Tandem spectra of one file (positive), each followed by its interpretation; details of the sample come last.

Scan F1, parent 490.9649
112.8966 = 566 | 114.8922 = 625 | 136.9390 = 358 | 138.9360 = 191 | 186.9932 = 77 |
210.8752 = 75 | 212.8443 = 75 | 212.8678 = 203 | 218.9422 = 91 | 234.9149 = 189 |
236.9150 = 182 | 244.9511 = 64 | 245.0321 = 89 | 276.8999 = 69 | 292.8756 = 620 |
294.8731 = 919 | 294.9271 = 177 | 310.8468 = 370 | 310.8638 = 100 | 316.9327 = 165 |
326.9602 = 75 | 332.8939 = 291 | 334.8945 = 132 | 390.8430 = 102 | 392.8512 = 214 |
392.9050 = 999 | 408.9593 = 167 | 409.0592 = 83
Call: Reads as inorganic or metal-containing ion. Confidence 0.80. RT 0.4 min.

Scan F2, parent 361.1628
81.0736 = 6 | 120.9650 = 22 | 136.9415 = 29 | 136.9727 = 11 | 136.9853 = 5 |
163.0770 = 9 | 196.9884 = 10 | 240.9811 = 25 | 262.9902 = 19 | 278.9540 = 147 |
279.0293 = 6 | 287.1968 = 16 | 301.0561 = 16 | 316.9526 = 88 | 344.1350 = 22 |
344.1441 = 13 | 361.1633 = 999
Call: Tentative composition C15H30KO7+. Another ion of the same compound would help confirm this. RT 0.5 min.

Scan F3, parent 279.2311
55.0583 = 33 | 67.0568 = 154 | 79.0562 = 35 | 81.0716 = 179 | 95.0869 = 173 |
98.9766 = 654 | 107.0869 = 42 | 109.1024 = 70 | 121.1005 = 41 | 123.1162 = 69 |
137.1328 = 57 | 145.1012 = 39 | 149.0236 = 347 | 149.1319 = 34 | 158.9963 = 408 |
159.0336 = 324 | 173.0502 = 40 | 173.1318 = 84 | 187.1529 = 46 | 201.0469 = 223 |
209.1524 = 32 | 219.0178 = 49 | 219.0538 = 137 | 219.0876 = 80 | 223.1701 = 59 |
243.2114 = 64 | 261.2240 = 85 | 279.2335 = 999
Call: Small ions: 149.1319 C11H17+, 137.1328 C10H17+, 123.1162 C9H15+, 121.1005 C9H13+. Formula: undetermined. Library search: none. RT 0.7 min.

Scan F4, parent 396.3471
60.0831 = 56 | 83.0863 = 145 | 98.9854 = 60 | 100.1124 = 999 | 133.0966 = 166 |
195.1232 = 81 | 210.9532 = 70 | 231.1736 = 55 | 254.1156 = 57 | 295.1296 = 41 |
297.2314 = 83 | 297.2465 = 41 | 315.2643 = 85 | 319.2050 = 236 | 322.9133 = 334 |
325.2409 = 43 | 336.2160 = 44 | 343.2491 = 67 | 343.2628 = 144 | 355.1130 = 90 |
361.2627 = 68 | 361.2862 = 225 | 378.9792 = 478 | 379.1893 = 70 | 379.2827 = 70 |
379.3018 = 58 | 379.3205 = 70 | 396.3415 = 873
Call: Composition C24H46NO3+; not identified further. RT 0.9 min.

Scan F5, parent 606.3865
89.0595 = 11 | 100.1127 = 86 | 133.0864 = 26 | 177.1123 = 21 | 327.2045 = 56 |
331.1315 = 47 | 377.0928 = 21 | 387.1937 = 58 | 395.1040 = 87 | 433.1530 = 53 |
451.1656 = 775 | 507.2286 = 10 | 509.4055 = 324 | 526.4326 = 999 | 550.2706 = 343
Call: Precursor loses SO3 to 526.4326. Small ions: 100.1127 C6H14N+. Formula: undetermined. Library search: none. RT 0.9 min.

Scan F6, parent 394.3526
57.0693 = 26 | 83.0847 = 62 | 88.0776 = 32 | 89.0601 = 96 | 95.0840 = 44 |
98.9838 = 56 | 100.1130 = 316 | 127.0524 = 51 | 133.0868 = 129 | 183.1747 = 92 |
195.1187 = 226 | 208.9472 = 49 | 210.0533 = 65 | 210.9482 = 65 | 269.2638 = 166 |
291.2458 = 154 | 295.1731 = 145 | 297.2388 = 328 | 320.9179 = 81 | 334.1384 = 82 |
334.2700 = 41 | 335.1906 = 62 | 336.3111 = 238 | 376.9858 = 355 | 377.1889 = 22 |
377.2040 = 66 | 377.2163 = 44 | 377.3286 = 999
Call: Small ions: 133.0868 C6H13O3+, 100.1130 C6H14N+, 89.0601 C4H9O2+. Formula: undetermined. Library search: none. RT 1.0 min.

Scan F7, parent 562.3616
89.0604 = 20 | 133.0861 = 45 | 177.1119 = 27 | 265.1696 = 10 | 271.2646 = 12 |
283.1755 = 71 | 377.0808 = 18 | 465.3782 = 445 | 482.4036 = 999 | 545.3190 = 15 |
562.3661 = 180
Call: Tentative composition C25H56NO10S+. RT 1.0 min.

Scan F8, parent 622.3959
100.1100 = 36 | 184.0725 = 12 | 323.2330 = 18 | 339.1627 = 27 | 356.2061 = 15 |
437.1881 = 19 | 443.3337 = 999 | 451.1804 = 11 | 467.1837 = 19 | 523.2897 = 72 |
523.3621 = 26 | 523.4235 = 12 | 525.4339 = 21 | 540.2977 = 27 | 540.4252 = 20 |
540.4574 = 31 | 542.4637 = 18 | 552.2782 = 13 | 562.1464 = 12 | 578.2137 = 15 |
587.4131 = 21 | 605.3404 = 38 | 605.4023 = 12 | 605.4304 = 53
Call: Ranked ion formulas (unconfirmed): C34H56NO9+ (43% of fragment height). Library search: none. RT 1.0 min.

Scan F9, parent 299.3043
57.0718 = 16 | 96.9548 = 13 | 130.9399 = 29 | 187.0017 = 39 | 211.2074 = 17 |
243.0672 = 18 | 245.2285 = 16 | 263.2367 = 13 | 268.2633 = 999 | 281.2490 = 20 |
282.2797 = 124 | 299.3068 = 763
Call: [M+H]+ of C18H38N2O; a weak lead is N-[3-(methylamino)propyl]tetradecanamide, CCCCCCCCCCCCCC(=O)NCCCNC or something close to it. Confidence 0.65. RT 1.3 min.
Peak assignments: 299.3068 = C18H39N2O+ (precursor) | 282.2797 = C18H36NO+ | 268.2633 = C17H34NO+
Candidates for C18H38N2O [M+H]+, with the chance of each: N-[3-(methylamino)propyl]tetradecanamide, CCCCCCCCCCCCCC(=O)NCCCNC 0.65 | something else 0.35

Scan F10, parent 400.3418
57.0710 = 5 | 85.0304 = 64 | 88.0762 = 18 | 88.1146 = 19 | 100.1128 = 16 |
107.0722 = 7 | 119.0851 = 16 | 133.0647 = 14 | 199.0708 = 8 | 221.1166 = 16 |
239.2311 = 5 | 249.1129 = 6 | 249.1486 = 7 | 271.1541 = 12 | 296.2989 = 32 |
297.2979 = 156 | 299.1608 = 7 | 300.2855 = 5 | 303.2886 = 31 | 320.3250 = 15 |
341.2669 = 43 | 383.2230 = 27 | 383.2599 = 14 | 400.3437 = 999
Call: Small ions: 119.0851 C9H11+, 100.1128 C6H14N+, 88.0762 C4H10NO+. Formula: undetermined. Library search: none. RT 1.4 min.

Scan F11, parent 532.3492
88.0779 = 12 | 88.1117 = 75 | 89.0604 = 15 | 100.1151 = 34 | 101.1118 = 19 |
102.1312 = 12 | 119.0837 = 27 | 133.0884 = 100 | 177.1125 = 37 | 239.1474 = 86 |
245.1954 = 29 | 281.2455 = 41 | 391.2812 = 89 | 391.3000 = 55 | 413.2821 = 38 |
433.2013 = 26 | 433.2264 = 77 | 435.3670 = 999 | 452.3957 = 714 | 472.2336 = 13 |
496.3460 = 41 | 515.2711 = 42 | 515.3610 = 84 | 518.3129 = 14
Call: [M+NH4]+ of C24H50O9S; a weak lead is CCCCCCCCCCCCCCOCCOCCOCCOCCOCCOS(=O)(=O)O or something close to it. Confidence 0.53. RT 1.5 min.
Peak assignments: 496.3460 = C24H50NO9+ | 435.3670 = C24H51O6+ | 239.1474 = C14H23OS+
Candidates for C24H50O9S [M+NH4]+, with the chance of each: CCCCCCCCCCCCCCOCCOCCOCCOCCOCCOS(=O)(=O)O 0.53 | something else 0.47

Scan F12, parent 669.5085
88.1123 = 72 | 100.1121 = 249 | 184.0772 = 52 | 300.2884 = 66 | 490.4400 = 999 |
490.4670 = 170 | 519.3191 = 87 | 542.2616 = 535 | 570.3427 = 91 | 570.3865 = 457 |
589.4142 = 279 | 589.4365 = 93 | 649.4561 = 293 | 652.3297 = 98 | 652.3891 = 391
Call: Small ions: 100.1121 C6H14N+, 88.1123 C5H14N+. Formula: undetermined. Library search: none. RT 1.5 min.

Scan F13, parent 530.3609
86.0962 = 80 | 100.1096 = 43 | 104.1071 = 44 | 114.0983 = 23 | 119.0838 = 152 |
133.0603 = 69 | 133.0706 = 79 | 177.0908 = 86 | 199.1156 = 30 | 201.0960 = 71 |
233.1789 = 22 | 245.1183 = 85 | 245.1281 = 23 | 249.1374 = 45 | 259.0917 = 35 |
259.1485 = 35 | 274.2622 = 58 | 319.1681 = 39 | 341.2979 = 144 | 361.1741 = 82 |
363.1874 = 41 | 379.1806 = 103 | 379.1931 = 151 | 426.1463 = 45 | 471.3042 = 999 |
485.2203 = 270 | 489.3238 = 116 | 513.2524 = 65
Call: Tentative composition C28H53NO6P+. RT 2.2 min.

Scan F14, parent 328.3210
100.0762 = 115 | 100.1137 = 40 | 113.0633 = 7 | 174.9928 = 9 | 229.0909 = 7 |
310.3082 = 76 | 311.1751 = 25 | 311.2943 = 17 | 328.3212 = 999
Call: Tentative composition C20H42NO2+. A better scan would help confirm this. RT 2.4 min.

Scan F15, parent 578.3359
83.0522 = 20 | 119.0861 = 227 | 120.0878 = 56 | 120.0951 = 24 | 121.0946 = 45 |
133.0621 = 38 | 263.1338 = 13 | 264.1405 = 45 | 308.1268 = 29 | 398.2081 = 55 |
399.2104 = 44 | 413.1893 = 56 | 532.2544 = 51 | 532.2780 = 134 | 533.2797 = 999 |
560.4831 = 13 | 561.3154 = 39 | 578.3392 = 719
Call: Precursor loses C2H7N to 533.2797. Small ions: 119.0861 C9H11+. Formula: undetermined. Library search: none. RT 2.8 min.

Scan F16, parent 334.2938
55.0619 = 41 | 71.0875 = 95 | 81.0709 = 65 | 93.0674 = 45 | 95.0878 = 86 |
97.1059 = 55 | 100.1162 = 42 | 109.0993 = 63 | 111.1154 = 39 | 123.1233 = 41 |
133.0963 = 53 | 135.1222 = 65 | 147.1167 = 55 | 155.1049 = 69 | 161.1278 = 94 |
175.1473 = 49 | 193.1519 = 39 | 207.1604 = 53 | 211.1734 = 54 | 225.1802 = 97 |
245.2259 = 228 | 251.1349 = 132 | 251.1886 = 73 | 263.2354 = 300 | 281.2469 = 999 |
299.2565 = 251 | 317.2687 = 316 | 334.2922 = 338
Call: Precursor loses NH3 to 317.2687, H2O + NH3 to 299.2565. Small ions: 81.0709 C6H9+. Formula: undetermined. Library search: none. RT 2.9 min.

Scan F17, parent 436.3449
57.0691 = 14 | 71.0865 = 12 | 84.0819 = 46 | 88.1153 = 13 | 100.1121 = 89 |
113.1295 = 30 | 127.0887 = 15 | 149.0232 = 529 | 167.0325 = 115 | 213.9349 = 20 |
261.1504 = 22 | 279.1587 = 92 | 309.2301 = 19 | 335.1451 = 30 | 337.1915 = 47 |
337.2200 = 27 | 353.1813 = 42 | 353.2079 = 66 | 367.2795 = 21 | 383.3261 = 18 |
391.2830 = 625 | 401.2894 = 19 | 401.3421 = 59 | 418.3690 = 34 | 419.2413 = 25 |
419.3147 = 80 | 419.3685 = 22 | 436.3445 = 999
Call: Tentative composition C26H46NO4+. A better scan would help confirm this. Confidence 0.80. RT 3.2 min.
Peak assignments: 436.3445 = C26H46NO4+ (precursor) | 419.3147 = C26H43O4+ | 391.2830 = C24H39O4+ | 279.1587 = C16H23O4+ | 149.0232 = C8H5O3+
Candidates for C26H42O4 [M+NH4]+, with the chance of each: Diisononyl phthalate, CC(C)CCCCCCOC(=O)c1ccccc1C(=O)OCCCCCCC(C)C 0.16 | Dinonyl phthalate, CCCCCCCCCOC(=O)c1ccccc1C(=O)OCCCCCCCCC 0.05 | Octyl decyl phthalate, CCCCCCCCCCOC(=O)c1ccccc1C(=O)OCCCCCCCC 0.04 | 2-octadecoxycarbonylbenzoic acid, CCCCCCCCCCCCCCCCCCOC(=O)c1ccccc1C(=O)O 0.03 | 2-(11-methylheptadecoxycarbonyl)benzoic acid, CCCCCCC(C)CCCCCCCCCCOC(=O)c1ccccc1C(=O)O 0.03 | something else 0.69

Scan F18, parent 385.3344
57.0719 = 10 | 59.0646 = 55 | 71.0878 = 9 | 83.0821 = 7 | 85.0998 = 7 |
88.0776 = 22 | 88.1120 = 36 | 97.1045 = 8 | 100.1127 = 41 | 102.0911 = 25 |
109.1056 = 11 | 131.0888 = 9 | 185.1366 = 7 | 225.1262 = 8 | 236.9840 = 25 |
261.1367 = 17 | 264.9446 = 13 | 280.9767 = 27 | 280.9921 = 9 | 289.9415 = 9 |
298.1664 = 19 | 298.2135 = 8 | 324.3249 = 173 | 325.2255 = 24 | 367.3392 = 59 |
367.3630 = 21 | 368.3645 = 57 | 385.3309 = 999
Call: Small ions: 100.1127 C6H14N+, 88.1120 C5H14N+. Formula: undetermined. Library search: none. RT 3.4 min.

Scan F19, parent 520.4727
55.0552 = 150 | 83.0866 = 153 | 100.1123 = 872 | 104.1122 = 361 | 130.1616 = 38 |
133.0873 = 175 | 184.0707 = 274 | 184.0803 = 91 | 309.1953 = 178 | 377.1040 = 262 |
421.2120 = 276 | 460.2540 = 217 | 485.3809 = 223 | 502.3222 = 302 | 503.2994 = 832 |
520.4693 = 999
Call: Small ions: 100.1123 C6H14N+, 55.0552 C4H7+. Formula: undetermined. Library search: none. RT 3.5 min.

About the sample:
Sample origin: Homo sapiens
Clinical group: healthy control
Treatment: rest
Method: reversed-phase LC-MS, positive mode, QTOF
Material: plasma
Project: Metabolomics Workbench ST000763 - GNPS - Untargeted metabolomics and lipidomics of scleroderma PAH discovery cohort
